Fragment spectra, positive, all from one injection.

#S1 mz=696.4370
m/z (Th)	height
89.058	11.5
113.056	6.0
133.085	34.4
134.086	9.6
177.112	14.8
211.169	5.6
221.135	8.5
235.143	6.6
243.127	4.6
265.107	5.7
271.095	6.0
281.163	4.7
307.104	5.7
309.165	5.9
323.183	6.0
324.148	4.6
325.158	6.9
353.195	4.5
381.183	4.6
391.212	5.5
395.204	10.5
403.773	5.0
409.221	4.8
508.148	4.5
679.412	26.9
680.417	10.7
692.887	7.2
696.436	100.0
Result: Ion formula probably C30H66NO16+. Observed at 3.5 min.

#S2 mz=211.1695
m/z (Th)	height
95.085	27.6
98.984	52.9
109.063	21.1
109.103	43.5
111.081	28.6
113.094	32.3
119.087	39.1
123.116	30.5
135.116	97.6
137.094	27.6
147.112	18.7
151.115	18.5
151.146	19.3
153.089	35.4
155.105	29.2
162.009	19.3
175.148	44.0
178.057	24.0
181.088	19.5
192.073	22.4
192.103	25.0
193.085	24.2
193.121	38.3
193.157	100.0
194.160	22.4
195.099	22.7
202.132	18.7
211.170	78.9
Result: Ion formula C13H23O2+; adduct and structure open. Observed at 3.5 min.

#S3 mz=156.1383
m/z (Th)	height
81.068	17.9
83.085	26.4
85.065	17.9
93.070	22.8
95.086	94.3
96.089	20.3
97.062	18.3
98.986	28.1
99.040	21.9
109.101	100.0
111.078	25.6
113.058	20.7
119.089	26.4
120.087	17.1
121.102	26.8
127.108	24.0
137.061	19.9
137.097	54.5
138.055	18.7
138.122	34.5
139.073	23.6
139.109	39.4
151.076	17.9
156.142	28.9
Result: Ion formula C9H18NO+; adduct and structure open. Observed at 3.5 min.

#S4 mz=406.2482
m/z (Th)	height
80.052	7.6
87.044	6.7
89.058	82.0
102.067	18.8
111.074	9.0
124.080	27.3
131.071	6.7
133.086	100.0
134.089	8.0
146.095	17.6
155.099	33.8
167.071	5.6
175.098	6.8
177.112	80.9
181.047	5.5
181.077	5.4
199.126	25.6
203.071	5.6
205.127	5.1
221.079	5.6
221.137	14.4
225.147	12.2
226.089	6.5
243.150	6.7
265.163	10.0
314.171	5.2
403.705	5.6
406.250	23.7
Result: Fragments with one fitting formula: 131.071 C6H11O3+, 87.044 C4H7O2+. No confident formula. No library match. Observed at 3.6 min.

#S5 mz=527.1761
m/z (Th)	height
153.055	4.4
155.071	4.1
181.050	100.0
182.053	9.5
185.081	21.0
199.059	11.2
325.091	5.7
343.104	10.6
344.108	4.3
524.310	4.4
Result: Tentatively COc1cc(C(=O)OCC2OC(Oc3cc(OC)c(OC)c(OC)c3)C(O)C(O)C2O)cc(OC)c1O or a related isomer (C24H30O13, [M+H]+). Observed at 3.6 min.
Annotated peaks: 343.104 C15H19O9+; 325.091 C15H17O8+; 199.059 C9H11O5+; 185.081 C9H13O4+; 181.050 C9H9O4+; 155.071 C8H11O3+; 153.055 C8H9O3+
Candidates for C24H30O13 [M+H]+, with the chance of each: COc1cc(C(=O)OCC2OC(Oc3cc(OC)c(OC)c(OC)c3)C(O)C(O)C2O)cc(OC)c1O (0.12); COc1cc(OC)c(OC2OC(COC(=O)c3cc(OC)c(O)c(OC)c3)C(O)C(O)C2O)c(OC)c1 (in silico) (0.04); none of these (0.84)

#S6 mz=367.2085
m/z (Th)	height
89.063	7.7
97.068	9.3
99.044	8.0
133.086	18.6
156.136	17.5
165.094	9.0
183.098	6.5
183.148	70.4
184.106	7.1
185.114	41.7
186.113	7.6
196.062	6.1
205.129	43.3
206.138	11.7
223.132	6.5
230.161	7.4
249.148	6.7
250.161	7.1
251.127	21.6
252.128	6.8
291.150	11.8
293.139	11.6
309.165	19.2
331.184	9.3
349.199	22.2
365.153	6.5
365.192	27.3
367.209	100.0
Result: Ion formula probably C16H27N6O4+. Observed at 3.7 min.
Annotated peaks: 367.209 C16H27N6O4+ (precursor); 349.199 C16H25N6O3+; 309.165 C13H21N6O3+; 230.161 C9H20N5O2+; 205.129 C7H17N4O3+; 186.113 C9H16NO3+; 185.114 C6H13N6O+; 184.106 C6H12N6O+•; 183.098 C6H11N6O+; 99.044 C5H7O2+
Candidates for C16H26N6O4 [M+H]+, with the chance of each: CC1CN(c2nc(N)c([N+](=O)[O-])c(N3CC(C)OC(C)C3)n2)CC(C)O1 (0.24); none of these (0.76)

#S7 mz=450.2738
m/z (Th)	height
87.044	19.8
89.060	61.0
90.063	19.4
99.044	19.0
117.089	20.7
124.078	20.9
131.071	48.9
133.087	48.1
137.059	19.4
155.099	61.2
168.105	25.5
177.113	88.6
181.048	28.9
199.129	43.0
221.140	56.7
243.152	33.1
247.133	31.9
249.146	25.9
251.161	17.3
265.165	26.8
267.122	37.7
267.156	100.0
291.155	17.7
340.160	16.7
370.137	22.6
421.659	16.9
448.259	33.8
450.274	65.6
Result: Fragments with one fitting formula: 133.087 C6H13O3+, 131.071 C6H11O3+, 89.060 C4H9O2+, 87.044 C4H7O2+. Commonly read as 133.087 (polyethylene glycol unit), 89.060 (polyethylene glycol unit), though other structures fit. No confident formula. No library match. Observed at 3.7 min.

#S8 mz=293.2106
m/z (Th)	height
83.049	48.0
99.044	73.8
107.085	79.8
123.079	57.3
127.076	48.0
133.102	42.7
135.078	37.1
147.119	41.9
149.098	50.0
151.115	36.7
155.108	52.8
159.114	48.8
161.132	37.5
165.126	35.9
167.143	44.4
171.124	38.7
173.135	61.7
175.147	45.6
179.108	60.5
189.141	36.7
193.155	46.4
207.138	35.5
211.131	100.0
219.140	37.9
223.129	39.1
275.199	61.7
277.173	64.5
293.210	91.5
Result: Ion formula C18H29O3+; adduct and structure open. Observed at 3.7 min.

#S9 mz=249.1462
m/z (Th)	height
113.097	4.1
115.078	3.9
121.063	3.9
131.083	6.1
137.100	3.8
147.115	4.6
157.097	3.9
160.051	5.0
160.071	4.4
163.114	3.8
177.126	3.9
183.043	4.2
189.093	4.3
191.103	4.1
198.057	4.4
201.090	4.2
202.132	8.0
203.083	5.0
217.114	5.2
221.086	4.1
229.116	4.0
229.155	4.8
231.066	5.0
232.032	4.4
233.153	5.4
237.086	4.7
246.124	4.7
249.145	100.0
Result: Ion formula probably C13H22NaO3+. Observed at 3.7 min.

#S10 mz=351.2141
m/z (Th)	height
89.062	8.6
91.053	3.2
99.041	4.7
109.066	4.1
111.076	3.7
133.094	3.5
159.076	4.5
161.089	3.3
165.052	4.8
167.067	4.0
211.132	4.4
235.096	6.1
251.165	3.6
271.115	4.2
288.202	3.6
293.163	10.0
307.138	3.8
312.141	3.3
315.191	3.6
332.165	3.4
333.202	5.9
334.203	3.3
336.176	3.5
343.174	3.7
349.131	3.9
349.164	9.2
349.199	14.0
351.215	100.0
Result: Neutral losses: H2O to 333.202, 2 H2O to 315.191. Fragments with one fitting formula: 159.076 C6H11N2O3+. No confident formula. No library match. Observed at 3.7 min.

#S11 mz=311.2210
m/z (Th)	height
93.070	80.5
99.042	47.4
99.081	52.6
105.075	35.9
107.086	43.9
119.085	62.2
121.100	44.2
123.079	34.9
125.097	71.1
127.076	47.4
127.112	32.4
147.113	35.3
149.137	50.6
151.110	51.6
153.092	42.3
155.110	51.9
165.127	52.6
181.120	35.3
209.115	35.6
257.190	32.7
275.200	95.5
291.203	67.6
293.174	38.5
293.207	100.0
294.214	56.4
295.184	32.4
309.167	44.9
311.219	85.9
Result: Neutral losses: 2 H2O to 275.200, 3 H2O to 257.190. Fragments with one fitting formula: 127.076 C7H11O2+, 125.097 C8H13O+, 119.085 C9H11+, 107.086 C8H11+, 99.081 C6H11O+, 93.070 C7H9+. No confident formula. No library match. Observed at 3.7 min.

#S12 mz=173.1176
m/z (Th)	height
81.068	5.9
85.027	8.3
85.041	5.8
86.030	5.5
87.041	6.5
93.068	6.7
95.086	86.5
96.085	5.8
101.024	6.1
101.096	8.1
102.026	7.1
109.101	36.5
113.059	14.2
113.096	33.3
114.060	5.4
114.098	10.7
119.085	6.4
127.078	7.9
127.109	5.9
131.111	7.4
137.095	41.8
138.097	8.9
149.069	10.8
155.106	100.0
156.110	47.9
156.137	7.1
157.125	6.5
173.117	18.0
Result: Likely formula C9H16O3 ([M+H]+, ion C9H17O3+). This scan alone may not settle the call. Observed at 3.8 min.
Annotated peaks: 173.117 C9H17O3+ (precursor); 155.106 C9H15O2+; 119.085 C9H11+; 113.096 C7H13O+; 113.059 C6H9O2+; 109.101 C8H13+; 101.096 C6H13O+; 101.024 C4H5O3+; 95.086 C7H11+

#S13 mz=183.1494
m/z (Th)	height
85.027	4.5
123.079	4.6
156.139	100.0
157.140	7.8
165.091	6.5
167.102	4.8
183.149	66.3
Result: Likely formula C10H18N2O ([M+H]+, ion C10H19N2O+). This scan alone may not settle the call. Observed at 3.9 min.
Annotated peaks: 183.149 C10H19N2O+ (precursor); 156.139 C9H18NO+

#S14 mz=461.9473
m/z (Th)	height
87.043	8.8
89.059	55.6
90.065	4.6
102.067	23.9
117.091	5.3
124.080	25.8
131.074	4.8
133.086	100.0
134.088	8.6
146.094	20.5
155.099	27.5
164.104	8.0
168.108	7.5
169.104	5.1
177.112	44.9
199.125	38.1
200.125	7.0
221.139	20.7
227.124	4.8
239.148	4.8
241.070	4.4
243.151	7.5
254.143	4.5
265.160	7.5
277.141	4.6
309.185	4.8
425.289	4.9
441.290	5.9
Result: Fragments with one fitting formula: 89.059 C4H9O2+, 87.043 C4H7O2+. Commonly read as 89.059 (polyethylene glycol unit), though other structures fit. No confident formula. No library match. Observed at 4.0 min.

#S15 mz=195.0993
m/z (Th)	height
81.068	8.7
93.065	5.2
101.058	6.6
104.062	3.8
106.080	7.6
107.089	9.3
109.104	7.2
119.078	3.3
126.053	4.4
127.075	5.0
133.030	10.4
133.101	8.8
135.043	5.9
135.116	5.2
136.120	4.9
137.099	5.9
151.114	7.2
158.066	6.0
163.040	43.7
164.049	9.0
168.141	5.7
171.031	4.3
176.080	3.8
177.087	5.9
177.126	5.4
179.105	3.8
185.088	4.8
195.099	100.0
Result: Ion formula C9H16NaO3+; adduct and structure open. This ion alone may not settle the call. Observed at 4.0 min.

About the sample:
Source: Homo sapiens
Mass spectrometer: maXis
Material: house floor surface swab
Study: Amazon urbanization skin and environmental samples
